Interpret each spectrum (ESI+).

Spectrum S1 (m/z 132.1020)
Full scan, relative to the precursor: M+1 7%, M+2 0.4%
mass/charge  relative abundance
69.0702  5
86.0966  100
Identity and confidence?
[M+H]+ of C6H13NO2; a weak lead is Isoleucine, CCC(C)C(N)C(=O)O or something close to it. Likely class: Carboxylic acids and derivatives. Eluted at 1.5 min. CE 40.
Peak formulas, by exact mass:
69.0702: C5H9+ (loss of CH5NO2)
86.0966: C5H12N+ (loss of CH2O2)
Ranked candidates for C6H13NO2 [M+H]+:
0.53 Isoleucine, CCC(C)C(N)C(=O)O
0.09 Leucine, CC(C)CC(N)C(=O)O
0.03 Norleucine, CCCCC(N)C(=O)O
0.35 something else

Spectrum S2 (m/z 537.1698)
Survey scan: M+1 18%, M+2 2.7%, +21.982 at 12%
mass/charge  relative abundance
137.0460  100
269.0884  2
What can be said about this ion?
Composition C20H25N8O10+; not identified further. Likely class: Purine nucleosides. Eluted at 1.9 min. CE 40.
Peak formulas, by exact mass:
137.0460: C5H5N4O+
Ranked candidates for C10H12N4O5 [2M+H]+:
0.30 Inosine, O=c1nc[nH]c2c1ncn2C1OC(CO)C(O)C1O
0.70 something else

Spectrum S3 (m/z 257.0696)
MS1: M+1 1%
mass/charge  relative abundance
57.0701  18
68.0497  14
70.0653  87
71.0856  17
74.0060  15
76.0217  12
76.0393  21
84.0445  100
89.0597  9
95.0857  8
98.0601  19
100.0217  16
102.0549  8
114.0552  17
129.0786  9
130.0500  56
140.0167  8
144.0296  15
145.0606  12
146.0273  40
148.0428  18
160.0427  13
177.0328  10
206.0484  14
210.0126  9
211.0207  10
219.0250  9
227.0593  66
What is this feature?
Precursor loses CH2O to 227.0593. Candidate ion formulas, none certain: C9H13N4O3S+ (score 0.09, explains 89%). Eluted at 2.4 min. CE 40.

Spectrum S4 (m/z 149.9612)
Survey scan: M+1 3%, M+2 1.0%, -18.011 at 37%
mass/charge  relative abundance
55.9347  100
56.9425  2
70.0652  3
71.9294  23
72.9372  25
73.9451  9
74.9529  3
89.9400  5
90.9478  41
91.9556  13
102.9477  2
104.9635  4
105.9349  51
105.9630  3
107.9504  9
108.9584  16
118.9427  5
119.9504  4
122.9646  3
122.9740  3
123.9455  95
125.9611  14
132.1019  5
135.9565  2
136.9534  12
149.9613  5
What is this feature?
Likely inorganic or metal-containing ion. Eluted at 2.8 min. CE 40.

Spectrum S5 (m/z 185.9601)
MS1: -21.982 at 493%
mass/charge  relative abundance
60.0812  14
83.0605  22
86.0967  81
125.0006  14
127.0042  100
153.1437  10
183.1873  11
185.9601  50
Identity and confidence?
Ion formula probably C2H6KNNaO3S+. This ion alone may not settle the call. Eluted at 0.6 min. CE 40.

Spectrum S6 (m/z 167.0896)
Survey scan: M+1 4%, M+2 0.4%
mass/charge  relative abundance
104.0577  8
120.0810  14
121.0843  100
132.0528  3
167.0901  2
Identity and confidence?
Composition C9H12NO2+; not identified further. What was isolated is the M+1 isotope of that ion. Eluted at 2.7 min. CE 40.

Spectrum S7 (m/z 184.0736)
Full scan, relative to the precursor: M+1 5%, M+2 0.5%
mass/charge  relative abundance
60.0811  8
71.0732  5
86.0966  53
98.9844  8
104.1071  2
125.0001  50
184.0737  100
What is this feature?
C7H15KNO2+; most likely C7H15NO2 as [M+K]+. No structure assigned. This ion alone may not settle the call. Eluted at 0.7 min. CE 40.
Peak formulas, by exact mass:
60.0811: C3H10N+
86.0966: C5H12N+ (loss of C2H3KO2)
98.9844: C2H4KO2+ (loss of C5H11N)
104.1071: C5H14NO+ (loss of C2HKO)
125.0001: C4H6KO2+ (loss of C3H9N)
184.0737: C7H15KNO2+ precursor

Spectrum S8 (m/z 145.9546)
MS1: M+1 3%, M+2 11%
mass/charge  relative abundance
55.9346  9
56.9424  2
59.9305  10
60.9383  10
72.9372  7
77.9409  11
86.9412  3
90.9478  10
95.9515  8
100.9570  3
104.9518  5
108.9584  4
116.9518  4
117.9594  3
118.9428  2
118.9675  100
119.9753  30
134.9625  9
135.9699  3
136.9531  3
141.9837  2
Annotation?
Likely inorganic or metal-containing ion. Eluted at 2.9 min. CE 40.

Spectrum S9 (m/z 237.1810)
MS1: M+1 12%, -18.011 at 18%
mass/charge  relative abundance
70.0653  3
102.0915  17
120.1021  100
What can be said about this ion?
Composition C10H25N2O4+; not identified further. A better scan would help confirm this. Eluted at 0.7 min. CE 40.
Peak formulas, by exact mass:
102.0915: C5H12NO+
120.1021: C5H14NO2+

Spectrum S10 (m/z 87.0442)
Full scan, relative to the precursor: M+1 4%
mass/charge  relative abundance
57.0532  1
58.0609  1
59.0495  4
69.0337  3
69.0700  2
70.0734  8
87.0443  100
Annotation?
C4H7O2+; most likely C4H6O2 as [M+H]+. No structure assigned. Eluted at 1.3 min. CE 40.

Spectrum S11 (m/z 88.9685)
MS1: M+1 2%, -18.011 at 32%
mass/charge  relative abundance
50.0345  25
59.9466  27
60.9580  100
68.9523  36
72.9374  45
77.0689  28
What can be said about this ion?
Likely inorganic or metal-containing ion. Eluted at 0.3 min. CE 40.

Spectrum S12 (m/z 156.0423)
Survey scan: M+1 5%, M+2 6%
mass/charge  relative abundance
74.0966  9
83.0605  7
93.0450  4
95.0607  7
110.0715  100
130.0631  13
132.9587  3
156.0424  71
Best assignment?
No annotation. Eluted at 0.8 min. CE 40.

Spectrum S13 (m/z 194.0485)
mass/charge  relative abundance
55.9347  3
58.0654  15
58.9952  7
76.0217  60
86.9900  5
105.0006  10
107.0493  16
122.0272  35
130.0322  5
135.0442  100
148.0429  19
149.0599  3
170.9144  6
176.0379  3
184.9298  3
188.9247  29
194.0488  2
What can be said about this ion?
Ion formula probably C6H12NO4S+. The spectrum may be mixed. Eluted at 2.8 min. CE 40.

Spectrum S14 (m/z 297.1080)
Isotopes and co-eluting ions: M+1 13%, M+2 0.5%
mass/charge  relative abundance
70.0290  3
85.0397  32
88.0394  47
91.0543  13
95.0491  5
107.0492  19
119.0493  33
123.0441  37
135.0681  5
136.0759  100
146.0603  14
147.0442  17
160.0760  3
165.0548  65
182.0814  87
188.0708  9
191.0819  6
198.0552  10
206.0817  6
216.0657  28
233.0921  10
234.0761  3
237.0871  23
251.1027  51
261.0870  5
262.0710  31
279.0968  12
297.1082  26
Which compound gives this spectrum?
Likely Aspartyltyrosine, NC(CC(=O)O)C(=O)NC(Cc1ccc(O)cc1)C(=O)O or a close isomer (C13H16N2O6, [M+H]+). Likely class: Carboxylic acids and derivatives. Eluted at 2.3 min. CE 40.
Peak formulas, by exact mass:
85.0397: C3H5N2O+
88.0394: C3H6NO2+
91.0543: C7H7+
95.0491: C6H7O+
107.0492: C7H7O+
119.0493: C8H7O+
123.0441: C7H7O2+
136.0759: C8H10NO+
146.0603: C9H8NO+
147.0442: C9H7O2+
165.0548: C9H9O3+
182.0814: C9H12NO3+
188.0708: C11H10NO2+
191.0819: C10H11N2O2+
198.0552: C12H8NO2+ (loss of CH9NO4)
206.0817: C11H12NO3+ (loss of C2H5NO3)
216.0657: C12H10NO3+ (loss of CH7NO3)
233.0921: C12H13N2O3+ (loss of CH2O2 + H2O)
237.0871: C11H13N2O4+ (loss of C2H4O2)
251.1027: C12H15N2O4+ (loss of CH2O2)
261.0870: C13H13N2O4+ (loss of 2 H2O)
262.0710: C13H12NO5+ (loss of H2O + NH3)
279.0968: C13H15N2O5+ (loss of H2O)
297.1082: C13H17N2O6+ precursor
Ranked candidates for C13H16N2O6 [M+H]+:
0.73 Aspartyltyrosine, NC(CC(=O)O)C(=O)NC(Cc1ccc(O)cc1)C(=O)O
0.04 NC(CC(=O)NC(Cc1ccc(O)cc1)C(=O)O)C(=O)O
0.23 something else

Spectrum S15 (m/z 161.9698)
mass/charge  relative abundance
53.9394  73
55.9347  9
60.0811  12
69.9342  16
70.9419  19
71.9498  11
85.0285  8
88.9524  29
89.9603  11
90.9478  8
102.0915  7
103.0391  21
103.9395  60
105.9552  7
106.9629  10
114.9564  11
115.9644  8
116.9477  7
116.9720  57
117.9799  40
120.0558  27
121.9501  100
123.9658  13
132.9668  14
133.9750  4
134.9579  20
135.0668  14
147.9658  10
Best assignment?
Likely inorganic or metal-containing ion. The spectrum may be mixed. Eluted at 3.2 min. CE 40.

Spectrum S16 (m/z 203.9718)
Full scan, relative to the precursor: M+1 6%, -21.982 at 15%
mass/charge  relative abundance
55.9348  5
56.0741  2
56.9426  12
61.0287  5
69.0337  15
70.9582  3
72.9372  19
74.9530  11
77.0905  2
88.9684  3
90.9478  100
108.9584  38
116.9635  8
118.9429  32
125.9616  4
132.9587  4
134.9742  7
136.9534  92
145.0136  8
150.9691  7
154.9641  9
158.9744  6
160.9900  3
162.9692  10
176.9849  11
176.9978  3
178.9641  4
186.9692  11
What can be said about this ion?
Likely inorganic or metal-containing ion. Eluted at 1.5 min. CE 40.

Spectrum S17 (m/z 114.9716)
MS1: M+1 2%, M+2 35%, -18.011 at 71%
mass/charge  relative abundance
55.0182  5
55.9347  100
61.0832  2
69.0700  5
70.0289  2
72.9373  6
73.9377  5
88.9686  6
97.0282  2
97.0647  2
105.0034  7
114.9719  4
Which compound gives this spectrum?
Likely inorganic or metal-containing ion. Eluted at 1.3 min. CE 40.

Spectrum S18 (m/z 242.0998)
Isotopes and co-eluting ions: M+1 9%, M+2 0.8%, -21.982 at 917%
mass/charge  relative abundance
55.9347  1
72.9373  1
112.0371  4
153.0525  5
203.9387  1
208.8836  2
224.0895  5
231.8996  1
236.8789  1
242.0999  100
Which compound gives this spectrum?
[M+Na]+ of C9H17NO5; best candidate, uncertain: pantothenic acid, CC(C)(CO)C(O)C(=O)NCCC(=O)O. Likely class: Organooxygen compounds. Eluted at 3.0 min. CE 40.
Peak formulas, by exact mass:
112.0371: C3H7NNaO2+
153.0525: C6H10NaO3+ (loss of C3H7NO2)
224.0895: C9H15NNaO4+ (loss of H2O)
242.0999: C9H17NNaO5+ precursor
Ranked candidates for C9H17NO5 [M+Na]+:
0.68 pantothenic acid, CC(C)(CO)C(O)C(=O)NCCC(=O)O
0.04 CC(C)(CO)C(O)C(=O)OCCC(N)=O
0.28 something else

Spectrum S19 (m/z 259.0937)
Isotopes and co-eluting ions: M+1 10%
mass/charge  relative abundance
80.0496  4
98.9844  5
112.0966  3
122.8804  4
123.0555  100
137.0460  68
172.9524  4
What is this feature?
No annotation. Eluted at 1.1 min. CE 40.

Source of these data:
Organism or sample type: Mus musculus
Acquired on: Thermo Q Exactive HF hybrid Orbitrap
Study design: Metabolomics of mouse brown adipose tissue after two days of cold exposure compared with room-temperature controls. The design asks how acute cold changes the brown fat metabolome in wild-type mice.
This injection: material: brown adipose tissue; time: 2 days; genotype: wild type; treatment: cold exposure 4 C; method: positive mode, BEH C18
Title: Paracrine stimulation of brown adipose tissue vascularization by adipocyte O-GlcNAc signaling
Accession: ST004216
